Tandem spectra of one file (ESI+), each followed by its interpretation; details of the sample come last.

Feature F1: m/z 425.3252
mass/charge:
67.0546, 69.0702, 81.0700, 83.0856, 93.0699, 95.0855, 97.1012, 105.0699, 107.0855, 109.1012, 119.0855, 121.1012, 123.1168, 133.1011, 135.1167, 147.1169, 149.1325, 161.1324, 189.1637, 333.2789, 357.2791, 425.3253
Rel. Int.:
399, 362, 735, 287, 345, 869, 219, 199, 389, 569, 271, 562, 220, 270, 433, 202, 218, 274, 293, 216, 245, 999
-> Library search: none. Candidate ion formulas, none certain: C25H45O5+ (score 0.58, explains 100%). Top candidate: [M+H]+ of C25H44O5. Assuming C25H45O5+: assigned ions: 357.2791 C24H37O2+, 333.2789 C22H37O2+, 189.1637 C14H21+, 161.1324 C12H17+, 149.1325 C11H17+, 147.1169 C11H15+, 119.0855 C9H11+, 109.1012 C8H13+, 107.0855 C8H11+, 105.0699 C8H9+, 97.1012 C7H13+, 95.0855 C7H11+, 93.0699 C7H9+, 83.0856 C6H11+, 81.0700 C6H9+, 69.0702 C5H9+, 67.0546 C5H7+. Retention time: 6.4 min.

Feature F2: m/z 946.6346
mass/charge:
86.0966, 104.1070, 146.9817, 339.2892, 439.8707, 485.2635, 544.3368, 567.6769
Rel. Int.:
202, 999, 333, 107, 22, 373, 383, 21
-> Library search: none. No formula scored well. Low-mass fragments fit 104.1070 C5H14NO+, 86.0966 C5H12N+. Commonly read as 104.1070 (choline), 86.0966 (leucine or isoleucine immonium), though other structures fit. Retention time: 6.5 min.

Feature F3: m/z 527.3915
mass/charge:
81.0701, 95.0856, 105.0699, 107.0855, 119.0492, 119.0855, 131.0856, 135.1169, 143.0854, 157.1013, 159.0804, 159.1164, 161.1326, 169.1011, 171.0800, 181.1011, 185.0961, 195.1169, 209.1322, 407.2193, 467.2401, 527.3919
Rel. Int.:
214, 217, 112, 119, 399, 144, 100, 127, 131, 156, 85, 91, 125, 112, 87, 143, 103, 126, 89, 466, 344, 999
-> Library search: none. No formula scored well. Low-mass fragments fit 171.0800 C12H11O+, 169.1011 C13H13+, 161.1326 C12H17+, 159.1164 C12H15+, 157.1013 C12H13+, 143.0854 C11H11+, 131.0856 C10H11+, 119.0855 C9H11+, 107.0855 C8H11+, 105.0699 C8H9+, 95.0856 C7H11+, 81.0701 C6H9+. Retention time: 6.5 min.

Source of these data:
Source given for the study: environmental samples
Mass spectrometer: Q Exactive
Preparation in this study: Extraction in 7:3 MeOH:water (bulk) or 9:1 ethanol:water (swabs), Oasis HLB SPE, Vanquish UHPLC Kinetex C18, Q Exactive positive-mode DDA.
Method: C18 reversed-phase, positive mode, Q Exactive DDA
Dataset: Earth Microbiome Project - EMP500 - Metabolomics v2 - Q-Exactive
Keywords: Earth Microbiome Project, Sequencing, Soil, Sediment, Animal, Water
